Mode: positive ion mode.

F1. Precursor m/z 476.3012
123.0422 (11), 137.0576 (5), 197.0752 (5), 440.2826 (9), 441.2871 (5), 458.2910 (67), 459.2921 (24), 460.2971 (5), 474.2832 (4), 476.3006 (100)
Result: Likely formula C27H41NO6 ([M+H]+, ion C27H42NO6+). RT 4.7 min.
Annotated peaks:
- 440.2826: C27H38NO4+
- 458.2910: C27H40NO5+
- 476.3006: precursor

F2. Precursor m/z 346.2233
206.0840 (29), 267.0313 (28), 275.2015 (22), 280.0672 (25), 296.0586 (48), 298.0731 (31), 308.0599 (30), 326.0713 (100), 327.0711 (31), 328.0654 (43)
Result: No confident match or formula. RT 4.1 min.

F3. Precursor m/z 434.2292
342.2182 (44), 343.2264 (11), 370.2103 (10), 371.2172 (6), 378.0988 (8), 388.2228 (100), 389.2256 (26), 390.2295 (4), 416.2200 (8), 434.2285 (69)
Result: Ion formula probably C22H32N3O6+. This scan alone may not settle the call. RT 3.8 min.
Annotated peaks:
- 342.2182: C20H28N3O2+
- 370.2103: C18H30N2O6+•
- 388.2228: C21H30N3O4+
- 416.2200: C22H30N3O5+
- 434.2285: precursor

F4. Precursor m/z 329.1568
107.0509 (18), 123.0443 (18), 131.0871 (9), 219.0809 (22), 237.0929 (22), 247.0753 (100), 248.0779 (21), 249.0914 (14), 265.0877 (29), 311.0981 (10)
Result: Fragments with one fitting formula: 131.0871 C10H11+. RT 3.5 min.

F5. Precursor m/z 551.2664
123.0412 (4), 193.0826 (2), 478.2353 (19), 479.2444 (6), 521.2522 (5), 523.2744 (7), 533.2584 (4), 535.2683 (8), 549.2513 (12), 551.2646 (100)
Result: Ion formula probably C33H35N4O4+. This scan alone may not settle the call. RT 7.6 min.
Annotated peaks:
- 478.2353: C30H30N4O2+•
- 479.2444: C30H31N4O2+
- 523.2744: C32H35N4O3+
- 533.2584: C33H33N4O3+
- 551.2646: precursor

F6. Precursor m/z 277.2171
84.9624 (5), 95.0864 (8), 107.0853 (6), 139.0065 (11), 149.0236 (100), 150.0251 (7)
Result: Ion formula probably C18H29O2+. The call may need more than this one scan. Some main peaks are unassigned, so the spectrum may be mixed. RT 6.7 min.

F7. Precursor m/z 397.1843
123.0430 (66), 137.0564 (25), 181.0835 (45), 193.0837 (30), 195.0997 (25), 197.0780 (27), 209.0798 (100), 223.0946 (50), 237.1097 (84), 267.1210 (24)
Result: Not annotated. RT 11.4 min.

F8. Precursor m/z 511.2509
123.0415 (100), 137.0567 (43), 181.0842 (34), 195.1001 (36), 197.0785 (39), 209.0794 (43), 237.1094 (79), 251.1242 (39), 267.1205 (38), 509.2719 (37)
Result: Ion formula probably C22H35N6O8+. The call may need more than this one scan. RT 11.8 min.
Ranked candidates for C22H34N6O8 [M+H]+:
- CC(NC(=O)C1CCCN1C(=O)CNC(=O)C1CC(O)CN1C(=O)C1CCCN1C(=O)CN)C(=O)O: 0.45
- none of these: 0.55
Annotated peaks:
- 181.0842: C6H9N6O+
- 195.1001: C7H11N6O+
- 251.1242: C9H19N2O6+

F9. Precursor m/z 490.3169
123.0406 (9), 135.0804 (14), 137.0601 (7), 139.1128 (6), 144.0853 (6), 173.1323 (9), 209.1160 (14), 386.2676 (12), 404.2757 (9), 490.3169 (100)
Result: Ion formula probably C28H44NO6+. This scan alone may not settle the call. RT 4.7 min.

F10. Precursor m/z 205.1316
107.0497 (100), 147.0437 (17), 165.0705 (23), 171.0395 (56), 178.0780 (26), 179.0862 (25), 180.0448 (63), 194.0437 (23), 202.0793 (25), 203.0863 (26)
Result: Ion formula probably C10H18N2NaO+. Another ion of the same compound would help confirm this. Some main peaks are unassigned, so the spectrum may be mixed. RT 3.7 min.

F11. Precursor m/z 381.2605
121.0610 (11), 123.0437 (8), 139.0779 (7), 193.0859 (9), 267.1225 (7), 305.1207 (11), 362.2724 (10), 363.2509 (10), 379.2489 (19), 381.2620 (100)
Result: Precursor loses H2O to 363.2509. RT 4.8 min.

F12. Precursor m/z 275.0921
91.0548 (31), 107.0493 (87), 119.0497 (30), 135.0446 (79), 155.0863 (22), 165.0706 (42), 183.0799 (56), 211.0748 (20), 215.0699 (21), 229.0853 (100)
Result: Likely formula C15H14O5 ([M+H]+, ion C15H15O5+). Likely class: Stilbenes. RT 3.3 min.
Ranked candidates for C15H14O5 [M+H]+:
- O=C(O)C(Cc1ccc(O)cc1)c1cc(O)cc(O)c1 (in silico): 0.06
- 3-(2,4-dihydroxyphenyl)-2-(4-hydroxyphenyl)propanoic acid, O=C(O)C(Cc1ccc(O)cc1O)c1ccc(O)cc1: 0.03
- O=C(O)C(Cc1cccc(O)c1)c1cc(O)cc(O)c1 (in silico): 0.03
- none of these: 0.88
Annotated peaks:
- 91.0548: C7H7+
- 107.0493: C7H7O+
- 119.0497: C8H7O+
- 135.0446: C8H7O2+
- 155.0863: C12H11+
- 165.0706: C13H9+
- 211.0748: C14H11O2+
- 215.0699: C13H11O3+

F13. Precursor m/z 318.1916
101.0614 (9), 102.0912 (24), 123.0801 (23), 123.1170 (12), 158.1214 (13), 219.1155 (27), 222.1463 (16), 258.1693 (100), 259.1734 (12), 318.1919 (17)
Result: Ion formula probably C15H28NO6+. RT 2.7 min.
Annotated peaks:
- 102.0912: C5H12NO+
- 123.0801: C8H11O+
- 123.1170: C9H15+
- 258.1693: C13H24NO4+
- 318.1919: precursor

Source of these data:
Organism: Rhinoceros unicornis
Instrument: maXis
Preparation in this study: Fecal samples extracted with standard methanol extraction; Bruker maXis Impact QTOF, C18 reversed-phase UHPLC, positive polarity LC-MS/MS.
Study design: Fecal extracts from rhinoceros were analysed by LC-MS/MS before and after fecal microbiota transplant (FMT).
Method: maXis C18 UHPLC positive
Extract: methanol
Material: feces
Data set: SD Zoo - Rhino FMT - Maxis
Tags: Rhino, fecal
